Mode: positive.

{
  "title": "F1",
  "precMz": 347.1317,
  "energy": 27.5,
  "peaks": [[69.034, 1, "C4H5O+"], [85.029, 2, "C4H5O2+"], [149.096, 1, "C10H13O+"], [185.043, 1, "C6H10NaO5+"], [185.080, 4], [203.053, 3, "C6H12NaO6+"], [285.131, 12, "C12H22NaO6+ loss of CH2O3"], [287.110, 2, "C11H20NaO7+ loss of C2H4O2"], [301.126, 3, "C12H22NaO7+ loss of CH2O2"], [347.132, 100, "C13H24NaO9+ (precursor)"]]
}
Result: Tentative composition C13H24NaO9+.

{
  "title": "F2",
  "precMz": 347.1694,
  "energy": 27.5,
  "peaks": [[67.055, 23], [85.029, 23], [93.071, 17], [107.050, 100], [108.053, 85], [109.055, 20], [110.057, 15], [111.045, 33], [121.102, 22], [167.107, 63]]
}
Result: Losses from the precursor: C6H12O6 to 167.107. Fragments with one fitting formula: 167.107 C10H15O2+, 121.102 C9H13+, 111.045 C6H7O2+, 107.050 C7H7O+, 93.071 C7H9+.

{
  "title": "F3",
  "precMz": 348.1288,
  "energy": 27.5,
  "peaks": [[69.071, 43, "C5H9+"], [85.029, 21, "C4H5O2+"], [125.060, 7, "C7H9O2+"], [140.071, 37, "C7H10NO2+"], [168.066, 100, "C8H10NO3+"], [169.050, 18, "C8H9O4+"], [182.081, 11, "C9H12NO3+"], [186.077, 17, "C8H12NO4+"], [210.076, 21, "C10H12NO4+"], [348.132, 7, "C14H22NO9+ (precursor)"]]
}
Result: Ion C14H22NO9+, likely [M+H]+ of C14H21NO9; structure open.

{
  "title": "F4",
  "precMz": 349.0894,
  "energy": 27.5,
  "peaks": [[69.034, 2, "C4H5O+"], [81.071, 5, "C6H9+"], [83.050, 4, "C5H7O+"], [85.029, 5, "C4H5O2+"], [123.117, 3, "C9H15+"], [151.076, 3, "C9H11O2+"], [169.122, 5], [185.042, 7, "C6H10NaO5+"], [187.037, 4, "C9H8NaO3+"], [349.090, 100, "C15H18NaO8+ (precursor)"]]
}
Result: [M+Na]+ of C15H18O8; a weak lead is O=C(O)C=Cc1ccc(OC2OC(CO)C(O)C(O)C2O)cc1 or something close to it.
Structure candidates for C15H18O8 [M+Na]+, most likely first: O=C(O)C=Cc1ccc(OC2OC(CO)C(O)C(O)C2O)cc1: 0.36 | O=C(O)C=Cc1ccccc1OC1OC(CO)C(O)C(O)C1O: 0.04 | none of these: 0.60

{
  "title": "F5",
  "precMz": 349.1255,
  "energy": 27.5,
  "peaks": [[151.039, 1, "C8H7O3+"], [185.042, 1, "C6H10NaO5+"], [187.073, 1, "C10H12NaO2+"], [207.065, 1, "C11H11O4+"], [331.129, 1], [349.126, 100, "C16H22NaO7+ (precursor)"]]
}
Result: Ion C16H22NaO7+, likely [M+Na]+ of C16H22O7; structure open.
Structure candidates for C16H22O7 [M+Na]+, most likely first: Hinokitiol glucoside, CC(C)c1cccc(=O)c(OC2OC(CO)C(O)C(O)C2O)c1: 0.13 | none of these: 0.87

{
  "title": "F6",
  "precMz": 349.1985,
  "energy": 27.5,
  "peaks": [[67.055, 1, "C5H7+"], [79.055, 1, "C6H7+"], [81.070, 1, "C6H9+"], [91.055, 1, "C7H7+"], [95.086, 1, "C7H11+"], [105.070, 1, "C8H9+"], [107.086, 1, "C8H11+"], [143.085, 1], [159.117, 1, "C12H15+"], [349.198, 100, "C18H30NaO5+ (precursor)"]]
}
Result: Tentative composition C18H30NaO5+. This spectrum alone may not be enough to confirm it.

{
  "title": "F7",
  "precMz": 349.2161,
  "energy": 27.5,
  "peaks": [[105.070, 9, "C8H9+"], [155.085, 13, "C12H11+"], [157.101, 10, "C12H13+"], [169.101, 10, "C13H13+"], [195.117, 8, "C15H15+"], [207.117, 9, "C16H15+"], [219.117, 8, "C17H15+"], [233.132, 9, "C18H17+"], [289.194, 9], [349.216, 100, "C24H29O2+ (precursor)"]]
}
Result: Tentative composition C24H29O2+.

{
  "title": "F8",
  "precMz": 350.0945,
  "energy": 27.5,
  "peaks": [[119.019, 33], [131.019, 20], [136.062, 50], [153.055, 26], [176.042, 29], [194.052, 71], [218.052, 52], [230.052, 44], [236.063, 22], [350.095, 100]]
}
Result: Losses from the precursor: C5H8O4 to 218.052. Fragments with one fitting formula: 153.055 C8H9O3+, 136.062 C5H6N5+. Commonly read as 136.062 (protonated adenine), though other structures fit. Tentative formulas, best first: C10H16N5O9+, score 0.31.

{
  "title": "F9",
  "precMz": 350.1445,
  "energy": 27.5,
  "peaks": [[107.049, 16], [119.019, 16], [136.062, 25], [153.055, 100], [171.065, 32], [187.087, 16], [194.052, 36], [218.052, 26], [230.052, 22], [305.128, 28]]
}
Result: Composition C14H24NO9+; not identified further.

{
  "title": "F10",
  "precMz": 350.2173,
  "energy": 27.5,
  "peaks": [[81.070, 55, "C6H9+"], [93.070, 34, "C7H9+"], [109.102, 36, "C8H13+"], [135.118, 32, "C10H15+"], [153.019, 46, "C7H5O4+"], [153.127, 100, "C10H17O+"], [154.021, 39], [168.073, 31], [265.105, 34]]
}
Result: [M+NH4]+ of C16H28O7; a weak lead is CC(C)C1=CCC(C)(O)C(OC2OC(CO)C(O)C(O)C2O)C1 or something close to it.
Structure candidates for C16H28O7 [M+NH4]+, most likely first: CC(C)C1=CCC(C)(O)C(OC2OC(CO)C(O)C(O)C2O)C1: 0.65 | CC(C)C1(OC2OC(CO)C(O)C(O)C2O)CC=C(CO)CC1: 0.03 | none of these: 0.32

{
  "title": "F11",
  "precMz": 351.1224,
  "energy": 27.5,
  "peaks": [[235.075, 17, "C16H11O2+"], [250.099, 13, "C17H14O2+•"], [263.070, 11, "C17H11O3+ loss of C4H8O2"], [277.086, 11, "C18H13O3+ loss of C3H6O2"], [278.093, 18], [291.101, 9], [293.116, 17], [320.104, 12], [321.111, 17], [351.122, 100, "C21H19O5+ (precursor)"]]
}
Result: Composition C21H19O5+; not identified further.

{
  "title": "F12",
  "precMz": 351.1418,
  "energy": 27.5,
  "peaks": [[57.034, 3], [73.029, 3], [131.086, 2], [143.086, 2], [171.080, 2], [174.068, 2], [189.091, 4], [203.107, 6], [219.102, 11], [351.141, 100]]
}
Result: Fragments with one fitting formula: 143.086 C11H11+, 131.086 C10H11+, 73.029 C3H5O2+. Tentative formulas, best first: C16H24NaO7+, score 0.19.

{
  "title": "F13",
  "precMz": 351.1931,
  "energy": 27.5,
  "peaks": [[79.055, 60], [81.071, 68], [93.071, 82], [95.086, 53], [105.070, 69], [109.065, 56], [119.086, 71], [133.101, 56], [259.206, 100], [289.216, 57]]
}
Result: Fragments with one fitting formula: 133.101 C10H13+, 119.086 C9H11+, 109.065 C7H9O+, 105.070 C8H9+, 95.086 C7H11+, 93.071 C7H9+. Tentative formulas, best first: C21H28NaO3+, score 0.13. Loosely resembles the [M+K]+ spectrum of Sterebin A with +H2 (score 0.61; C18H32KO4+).

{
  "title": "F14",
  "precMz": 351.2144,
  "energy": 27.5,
  "peaks": [[67.055, 1, "C5H7+"], [79.055, 1, "C6H7+"], [81.071, 2, "C6H9+"], [93.070, 2, "C7H9+"], [95.086, 1, "C7H11+"], [119.086, 1, "C9H11+"], [259.207, 1, "C18H27O+ loss of H5NaO4"], [277.217, 1, "C18H29O2+ loss of H3NaO3"], [333.203, 1], [351.214, 100, "C18H32NaO5+ (precursor)"]]
}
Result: Tentative composition C18H32NaO5+.

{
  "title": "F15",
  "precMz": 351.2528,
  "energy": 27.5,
  "peaks": [[67.055, 52, "C5H7+"], [79.055, 65, "C6H7+"], [81.071, 55, "C6H9+"], [91.055, 55, "C7H7+"], [93.070, 95, "C7H9+"], [105.070, 56, "C8H9+"], [107.086, 56, "C8H11+"], [133.101, 52, "C10H13+"], [259.206, 100, "C18H27O+ loss of C3H8O3"], [351.255, 53, "C21H35O4+ (precursor)"]]
}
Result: Ion C21H35O4+, likely [M+H]+ of C21H34O4; structure open.

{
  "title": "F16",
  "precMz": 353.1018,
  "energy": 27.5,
  "peaks": [[249.055, 14, "C16H9O3+"], [277.049, 10, "C17H9O4+ loss of C3H8O2"], [279.065, 11, "C17H11O4+ loss of C3H6O2"], [291.065, 18, "C18H11O4+ loss of C2H6O2"], [292.073, 40, "C18H12O4+•"], [307.060, 12, "C18H11O5+ loss of C2H6O"], [321.076, 11, "C19H13O5+ loss of CH4O"], [322.083, 53, "C19H14O5+•"], [323.091, 24], [353.102, 100, "C20H17O6+ (precursor)"]]
}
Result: Ion C20H17O6+, likely [M+H]+ of C20H16O6; structure open.
Structure candidates, most likely first: COc1c2c(cc3c1-c1c(cc4c(c1OC)OCO4)C(O)C=CC3)OCO2 as [M+H-H2O]+: 0.07 | COc1cc2cc3c(c(-c4ccc5c(c4)OCO5)c2cc1OC)OCO3 as [M+H]+ (in silico): 0.03 | none of these: 0.90

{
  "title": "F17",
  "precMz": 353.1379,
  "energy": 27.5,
  "peaks": [[249.091, 10, "C17H13O2+"], [263.106, 15, "C18H15O2+ loss of C3H6O3"], [293.117, 17], [295.132, 12], [307.096, 14, "C19H15O4+ loss of C2H6O"], [321.112, 71, "C20H17O4+ loss of CH4O"], [322.118, 14], [323.127, 12], [325.143, 11, "C20H21O4+ loss of CO"], [353.138, 100, "C21H21O5+ (precursor)"]]
}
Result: Tentative composition C21H21O5+.

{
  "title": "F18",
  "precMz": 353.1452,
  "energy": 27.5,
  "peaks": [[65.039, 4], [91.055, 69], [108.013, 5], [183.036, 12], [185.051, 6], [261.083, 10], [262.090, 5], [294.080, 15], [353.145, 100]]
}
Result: Best structure, with high confidence: Benzyltriphenylphosphonium, c1ccc(C[P+](c2ccccc2)(c2ccccc2)c2ccccc2)cc1 (C25H22P, [M]+).

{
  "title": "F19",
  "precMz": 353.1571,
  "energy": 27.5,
  "peaks": [[185.042, 1, "C6H10NaO5+"], [191.105, 1, "C10H16NaO2+"], [203.053, 1, "C6H12NaO6+"], [353.157, 100, "C16H26NaO7+ (precursor)"]]
}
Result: Tentative composition C16H26NaO7+.
Structure candidates for C16H26O7 [M+Na]+, most likely first: 6-Hydroxy-2-bornanone glucoside, CC1(C)C2CC(=O)C1(C)C(OC1OC(CO)C(O)C(O)C1O)C2: 0.07 | CC1(OC2OC(CO)C(O)C(O)C2O)C(=O)CC2CC1C2(C)C: 0.06 | Iridodial glucoside, CC1=COC(OC2OC(CO)C(O)C(O)C2O)C2C(C)CCC12: 0.05 | CC1(C)C2CC(OC3OC(CO)C(O)C(O)C3O)C1(C)CC2=O: 0.04 | CC(C)C12CC1C(C)(OC1OC(CO)C(O)C(O)C1O)CC2=O: 0.04 | none of these: 0.74

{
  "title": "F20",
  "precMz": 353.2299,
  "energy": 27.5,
  "peaks": [[91.055, 51, "C7H7+"], [116.986, 4], [183.036, 8], [185.051, 5], [261.083, 6], [292.073, 5], [294.080, 13], [322.082, 5], [323.091, 4], [353.229, 100, "C18H34NaO5+ (precursor)"]]
}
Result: Tentative composition C18H34NaO5+. This spectrum alone may not be enough to confirm it.

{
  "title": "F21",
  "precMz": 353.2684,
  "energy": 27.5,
  "peaks": [[67.055, 95, "C5H7+"], [79.055, 45, "C6H7+"], [81.071, 100, "C6H9+"], [93.070, 56, "C7H9+"], [95.086, 72, "C7H11+"], [107.086, 36, "C8H11+"], [109.102, 38, "C8H13+"], [121.101, 31, "C9H13+"], [135.117, 25, "C10H15+"], [261.221, 88, "C18H29O+ loss of C3H8O3"]]
}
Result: Tentatively the lipid MG 18:3 (C21H36O4, [M+H]+).

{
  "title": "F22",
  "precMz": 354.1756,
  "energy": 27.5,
  "peaks": [[79.055, 27, "C6H7+"], [93.071, 27, "C7H9+"], [139.075, 100, "C8H11O2+"], [157.086, 59, "C8H13O3+"], [163.039, 28, "C9H7O3+"], [164.071, 41, "C9H10NO2+"], [175.060, 52, "C7H11O5+"], [175.096, 25, "C8H15O4+"], [182.081, 29, "C9H12NO3+"], [193.053, 100]]
}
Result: Tentative composition C14H28NO9+.

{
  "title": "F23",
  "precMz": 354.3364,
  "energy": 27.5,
  "peaks": [[55.055, 13, "C4H7+"], [57.071, 15, "C4H9+"], [58.066, 17, "C3H8N+"], [69.071, 21, "C5H9+"], [81.071, 18, "C6H9+"], [83.086, 13, "C6H11+"], [95.086, 20, "C7H11+"], [97.102, 11, "C7H13+"], [336.325, 12], [354.336, 100, "C22H44NO2+ (precursor)"]]
}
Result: Ion C22H44NO2+, likely [M+H]+ of C22H43NO2; structure open.

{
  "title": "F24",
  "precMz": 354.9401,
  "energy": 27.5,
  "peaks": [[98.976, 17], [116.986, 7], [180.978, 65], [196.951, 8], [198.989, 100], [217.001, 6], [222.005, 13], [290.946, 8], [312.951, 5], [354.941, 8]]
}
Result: Reads as inorganic or metal-containing ion.

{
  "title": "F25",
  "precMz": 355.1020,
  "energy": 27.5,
  "peaks": [[89.039, 9, "C7H5+"], [110.060, 7], [117.034, 12, "C8H5O+"], [135.044, 23, "C8H7O2+"], [136.075, 18], [145.029, 14, "C9H5O2+"], [163.039, 100, "C9H7O3+"], [164.071, 36], [182.081, 20], [221.056, 7]]
}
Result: [M+H]+ of C16H18O9; best candidate, uncertain: Chlorogenic Acid, O=C(C=Cc1ccc(O)c(O)c1)OC1CC(O)(C(=O)O)CC(O)C1O. Class: Cinnamic acids and derivatives.
Structure candidates for C16H18O9 [M+H]+, most likely first: Chlorogenic Acid, O=C(C=Cc1ccc(O)c(O)c1)OC1CC(O)(C(=O)O)CC(O)C1O: 0.56 | 1-Caffeoylquinic acid, O=C(C=Cc1ccc(O)c(O)c1)OC1(C(=O)O)CC(O)C(O)C(O)C1: 0.18 | Cryptochlorogenic acid, O=C(C=Cc1ccc(O)c(O)c1)OC1C(O)CC(O)(C(=O)O)CC1O: 0.06 | none of these: 0.20

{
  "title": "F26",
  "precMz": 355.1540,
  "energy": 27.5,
  "peaks": [[237.091, 12, "C16H13O2+"], [263.107, 16, "C18H15O2+ loss of C3H8O3"], [265.086, 17, "C17H13O3+ loss of C4H10O2"], [280.109, 16, "C18H16O3+•"], [291.101, 13, "C19H15O3+ loss of C2H8O2"], [295.132, 25], [323.127, 18, "C20H19O4+ loss of CH4O"], [325.107, 11, "C19H17O5+ loss of C2H6"], [327.159, 17, "C20H23O4+ loss of CO"], [355.154, 100, "C21H23O5+ (precursor)"]]
}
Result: Composition C21H23O5+; not identified further.

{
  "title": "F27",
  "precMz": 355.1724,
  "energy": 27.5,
  "peaks": [[69.034, 1, "C4H5O+"], [69.071, 1, "C5H9+"], [70.062, 1], [85.029, 1, "C4H5O2+"], [93.071, 1, "C7H9+"], [175.112, 1, "C12H15O+"], [193.122, 2, "C12H17O2+"], [201.037, 6, "C6H10NaO6+"], [203.053, 2, "C6H12NaO6+"], [355.173, 100, "C16H28NaO7+ (precursor)"]]
}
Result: Tentative composition C16H28NaO7+.

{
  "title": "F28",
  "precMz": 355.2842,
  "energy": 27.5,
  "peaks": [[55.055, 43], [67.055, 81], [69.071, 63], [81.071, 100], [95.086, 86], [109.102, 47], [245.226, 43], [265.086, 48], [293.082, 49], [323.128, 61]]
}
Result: Fragments with one fitting formula: 109.102 C8H13+, 95.086 C7H11+.

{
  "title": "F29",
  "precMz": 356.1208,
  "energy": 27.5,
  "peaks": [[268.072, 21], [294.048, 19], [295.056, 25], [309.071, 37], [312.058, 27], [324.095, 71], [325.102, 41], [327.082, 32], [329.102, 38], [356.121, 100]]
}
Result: Losses from the precursor: CH4O to 324.095.

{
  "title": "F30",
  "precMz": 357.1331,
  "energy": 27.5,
  "peaks": [[137.060, 100, "C8H9O2+"], [165.055, 42, "C9H9O3+"], [218.073, 37, "C16H10O+•"], [219.081, 46, "C16H11O+"], [246.068, 33, "C17H10O2+•"], [247.076, 35, "C17H11O2+"], [261.091, 35, "C18H13O2+ loss of C2H8O4"], [289.086, 35, "C19H13O3+ loss of CH8O3"], [307.096, 78, "C19H15O4+ loss of CH6O2"], [321.112, 48]]
}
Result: Ion C20H21O6+, likely [M+H]+ of C20H20O6; structure open.
Structure candidates for C20H20O6 [M+H]+, most likely first: Balanophonin, COc1cc(C2Oc3c(OC)cc(C=CC=O)cc3C2CO)ccc1O: 0.43 | COc1cc2c(cc1O)-c1c(OC)cc(C=CC=O)cc1C(CO)C2O: 0.04 | none of these: 0.53

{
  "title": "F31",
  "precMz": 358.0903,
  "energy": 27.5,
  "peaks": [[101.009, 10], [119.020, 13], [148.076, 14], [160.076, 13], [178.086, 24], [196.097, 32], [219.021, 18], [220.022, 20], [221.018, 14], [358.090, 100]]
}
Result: Tentative formulas, best first: C11H21NO10P+, score 0.20.

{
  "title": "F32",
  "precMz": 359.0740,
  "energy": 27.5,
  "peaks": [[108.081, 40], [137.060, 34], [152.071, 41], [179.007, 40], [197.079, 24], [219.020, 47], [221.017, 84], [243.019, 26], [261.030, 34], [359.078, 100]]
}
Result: Fragments with one fitting formula: 152.071 C8H10NO2+, 137.060 C8H9O2+, 108.081 C7H10N+.

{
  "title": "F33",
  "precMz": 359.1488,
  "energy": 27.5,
  "peaks": [[91.055, 20, "C7H7+"], [119.050, 19, "C8H7O+"], [137.060, 100, "C8H9O2+"], [147.044, 17, "C9H7O2+"], [149.060, 13, "C9H9O2+"], [151.039, 33, "C8H7O3+"], [153.055, 11, "C8H9O3+"], [161.060, 20, "C10H9O2+"], [163.075, 15, "C10H11O2+"], [175.076, 16, "C11H11O2+"]]
}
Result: [M+H-H2O]+ of C20H24O7; best candidate, uncertain: COc1cc(C(O)C(CO)Oc2ccc(C=CCO)cc2OC)ccc1O.
Structure candidates for C20H24O7 [M+H-H2O]+, most likely first: COc1cc(C(O)C(CO)Oc2ccc(C=CCO)cc2OC)ccc1O: 0.55 | none of these: 0.45

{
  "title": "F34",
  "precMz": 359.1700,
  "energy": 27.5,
  "peaks": [[85.029, 28, "C4H5O2+"], [91.055, 8, "C7H7+"], [93.071, 10, "C7H9+"], [105.070, 10, "C8H9+"], [107.086, 22, "C8H11+"], [133.101, 29, "C10H13+"], [135.117, 22, "C10H15+"], [161.096, 13, "C11H13O+"], [179.107, 40, "C11H15O2+"], [197.117, 100, "C11H17O3+"]]
}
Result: [M+H]+ of C17H26O8; a weak lead is CC1(C)CC(OC2OC(CO)C(O)C(O)C2O)CC2(C)OC(=O)C=C12 or something close to it. Class: Organooxygen compounds.
Structure candidates for C17H26O8 [M+H]+, most likely first: CC1(C)CC(OC2OC(CO)C(O)C(O)C2O)CC2(C)OC(=O)C=C12: 0.59 | none of these: 0.41

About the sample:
Study organism: Schisandra chinensis
Mass spectrometer: Q Exactive
Data set: Reference metabolome of Schisandra chinensis, several tissues, redundant spectra removed
